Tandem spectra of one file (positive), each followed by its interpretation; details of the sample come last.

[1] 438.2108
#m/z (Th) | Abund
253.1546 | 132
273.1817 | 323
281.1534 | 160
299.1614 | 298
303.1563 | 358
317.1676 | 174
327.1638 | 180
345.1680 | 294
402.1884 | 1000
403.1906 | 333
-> Ion formula probably C22H32NO8+. A better scan would help confirm this. Eluted at 3.5 min.

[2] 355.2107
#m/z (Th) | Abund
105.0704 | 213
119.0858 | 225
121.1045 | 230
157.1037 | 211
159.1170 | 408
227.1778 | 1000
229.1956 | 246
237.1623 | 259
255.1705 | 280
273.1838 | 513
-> Likely formula C19H30O6 ([M+H]+, ion C19H31O6+). Eluted at 3.6 min.

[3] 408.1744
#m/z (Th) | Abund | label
120.0815 | 94 | C8H10N+
166.0495 | 86 | 
178.0507 | 565 | C9H8NO3+
179.0558 | 48 | 
192.0664 | 235 | C10H10NO3+
204.0667 | 120 | C11H10NO3+
205.0711 | 36 | 
234.1126 | 1000 | C13H16NO3+
235.1156 | 136 | 
262.1088 | 45 | C14H16NO4+
-> Likely formula C19H25N3O7 ([M+H]+, ion C19H26N3O7+). Likely class: Carboxylic acids and derivatives. Eluted at 3.2 min.
Chance of each structure for C19H25N3O7 [M+H]+: CC(C)CC(C(=O)NC(CCC(N)=O)C(=O)O)N1Cc2c(O)cc(O)cc2C1=O (in silico) (0.12); CCC(C)C(C(=O)NC(CCC(N)=O)C(=O)O)N1Cc2c(O)cc(O)cc2C1=O (in silico) (0.03); other (0.85)

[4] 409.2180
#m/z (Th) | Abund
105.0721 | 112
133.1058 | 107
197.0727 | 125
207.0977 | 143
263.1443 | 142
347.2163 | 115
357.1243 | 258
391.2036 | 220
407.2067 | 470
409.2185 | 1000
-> Unknown. Eluted at 3.5 min.

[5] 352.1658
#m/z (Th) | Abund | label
130.0688 | 208 | 
132.0818 | 605 | C9H10N+
144.0805 | 386 | C10H10N+
146.0608 | 299 | C9H8NO+
158.1144 | 204 | 
159.0923 | 1000 | C10H11N2+
160.0938 | 185 | 
170.0640 | 296 | 
192.0647 | 189 | 
202.1139 | 194 | 
-> Likely Trp-Phe, NC(Cc1c[nH]c2ccccc12)C(=O)NC(Cc1ccccc1)C(=O)O or a close isomer (C20H21N3O3, [M+H]+). Likely class: Carboxylic acids and derivatives. Eluted at 3.3 min.
Chance of each structure for C20H21N3O3 [M+H]+: Trp-Phe, NC(Cc1c[nH]c2ccccc12)C(=O)NC(Cc1ccccc1)C(=O)O (0.31); other (0.69)

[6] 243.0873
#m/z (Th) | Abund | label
145.0783 | 131 | 
170.0731 | 197 | C10H8N3+
172.0878 | 1000 | C10H10N3+
173.0939 | 111 | 
198.0661 | 583 | C11H8N3O+
199.0675 | 101 | 
200.0836 | 101 | C11H10N3O+
216.0774 | 875 | C11H10N3O2+
217.0800 | 183 | 
243.0892 | 573 | precursor
-> Likely lumichrome, Cc1cc2nc3[nH]c(=O)[nH]c(=O)c3nc2cc1C (C12H10N4O2, [M+H]+). Likely class: Pteridines and derivatives. Eluted at 3.3 min.
Chance of each structure for C12H10N4O2 [M+H]+: lumichrome, Cc1cc2nc3[nH]c(=O)[nH]c(=O)c3nc2cc1C (0.86); other (0.14)

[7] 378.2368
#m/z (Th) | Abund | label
120.0833 | 501 | 
166.0854 | 175 | 
176.1060 | 252 | 
185.1665 | 358 | C10H21N2O+
211.1408 | 305 | 
222.0766 | 290 | C11H12NO4+
263.1398 | 1000 | C14H19N2O3+
264.1434 | 246 | 
268.0764 | 226 | 
297.1484 | 153 | 
-> Likely formula C20H31N3O4 ([M+H]+, ion C20H32N3O4+). A better scan would help confirm this. Eluted at 3.2 min.
Chance of each structure for C20H31N3O4 [M+H]+: Val-Ile-Phe, CCC(C)C(NC(=O)C(N)C(C)C)C(=O)NC(Cc1ccccc1)C(=O)O (0.06); Val-Leu-Phe, CC(C)CC(NC(=O)C(N)C(C)C)C(=O)NC(Cc1ccccc1)C(=O)O (0.04); Ile-Val-Phe, CCC(C)C(N)C(=O)NC(C(=O)NC(Cc1ccccc1)C(=O)O)C(C)C (0.03); Leu-Val-Phe, CC(C)CC(N)C(=O)NC(C(=O)NC(Cc1ccccc1)C(=O)O)C(C)C (0.03); other (0.84)

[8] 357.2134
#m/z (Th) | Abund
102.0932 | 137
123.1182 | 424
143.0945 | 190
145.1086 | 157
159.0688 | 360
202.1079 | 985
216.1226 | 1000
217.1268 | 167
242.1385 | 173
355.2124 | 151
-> By mass alone: 145.1086 C5H13N4O+, 123.1182 C9H15+. Eluted at 3.4 min.

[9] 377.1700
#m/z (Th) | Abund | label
121.1026 | 41 | C9H13+
177.0899 | 38 | 
178.0502 | 702 | C9H8NO3+
179.0550 | 51 | 
192.0666 | 211 | C10H10NO3+
234.1135 | 1000 | C13H16NO3+
235.1156 | 132 | 
269.1542 | 39 | 
297.1492 | 44 | 
375.2125 | 40 | 
-> Likely formula C19H24N2O6 ([M+H]+, ion C19H25N2O6+). Eluted at 3.5 min.
Chance of each structure for C19H24N2O6 [M+H]+: CC(C)CC(C(=O)N1CCCC1C(=O)O)N1Cc2c(O)cc(O)cc2C1=O (in silico) (0.18); other (0.82)

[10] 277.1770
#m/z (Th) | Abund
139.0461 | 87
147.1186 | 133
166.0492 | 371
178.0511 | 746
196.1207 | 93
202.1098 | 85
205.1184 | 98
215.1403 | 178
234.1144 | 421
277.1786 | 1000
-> Ion formula probably C15H26NaO3+. A better scan would help confirm this. Much of the strong signal is not assigned to this ion. Eluted at 3.5 min.

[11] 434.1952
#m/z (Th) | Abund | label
116.0228 | 116 | 
159.0844 | 1000 | C8H15OS+
162.0242 | 331 | 
167.1070 | 97 | C10H15O2+
187.0736 | 83 | C7H11N2O4+
202.1236 | 233 | C13H16NO+
233.0545 | 101 | C8H11NO7+•
262.1307 | 105 | C11H20NO6+
287.1375 | 222 | C13H21NO6+•
288.1400 | 77 | 
-> Likely formula C18H31N3O7S ([M+H]+, ion C18H32N3O7S+). Likely class: Carboxylic acids and derivatives. A better scan would help confirm this. Eluted at 3.4 min.
Chance of each structure for C18H31N3O7S [M+H]+: CCCCCC(=O)CCSCC(NC(=O)CCC(N)C(=O)O)C(=O)NCC(=O)O (in silico) (0.18); other (0.82)

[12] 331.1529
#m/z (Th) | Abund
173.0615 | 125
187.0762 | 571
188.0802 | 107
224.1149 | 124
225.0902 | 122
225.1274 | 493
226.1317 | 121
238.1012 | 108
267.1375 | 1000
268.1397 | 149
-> Composition C19H23O5+; not identified further. A better scan would help confirm this. Eluted at 3.6 min.

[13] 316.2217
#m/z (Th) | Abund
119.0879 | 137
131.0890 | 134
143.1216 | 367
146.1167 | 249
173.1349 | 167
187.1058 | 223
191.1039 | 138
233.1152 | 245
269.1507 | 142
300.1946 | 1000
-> Not annotated. Eluted at 3.4 min.

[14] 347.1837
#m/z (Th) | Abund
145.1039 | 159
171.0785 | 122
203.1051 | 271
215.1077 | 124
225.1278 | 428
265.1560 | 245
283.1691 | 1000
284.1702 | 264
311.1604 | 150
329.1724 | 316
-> Composition C20H27O5+; not identified further. A better scan would help confirm this. Eluted at 3.5 min.

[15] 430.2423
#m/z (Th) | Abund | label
99.0483 | 46 | 
102.0943 | 38 | 
115.0419 | 73 | 
120.0812 | 25 | 
123.1187 | 94 | 
159.0676 | 232 | C10H9NO+•
216.1233 | 1000 | C10H18NO4+
217.1283 | 118 | 
242.1380 | 37 | 
430.2423 | 50 | precursor
-> Likely COC(=O)CCC(=O)OCCN1C(C)(C)CC(OC(=O)CCC(=O)OC)CC1(C)C (C21H35NO8, [M+H]+). Likely class: Carboxylic acids and derivatives. Eluted at 3.3 min.
Chance of each structure for C21H35NO8 [M+H]+: COC(=O)CCC(=O)OCCN1C(C)(C)CC(OC(=O)CCC(=O)OC)CC1(C)C (0.77); other (0.23)

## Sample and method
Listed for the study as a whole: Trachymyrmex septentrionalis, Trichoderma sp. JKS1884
Mass spectrometer: maXis
Extract: dichloromethane:methanol 2:1
Treatment: untreated (dry)
Material: fungus garden
Time: day 2
Study: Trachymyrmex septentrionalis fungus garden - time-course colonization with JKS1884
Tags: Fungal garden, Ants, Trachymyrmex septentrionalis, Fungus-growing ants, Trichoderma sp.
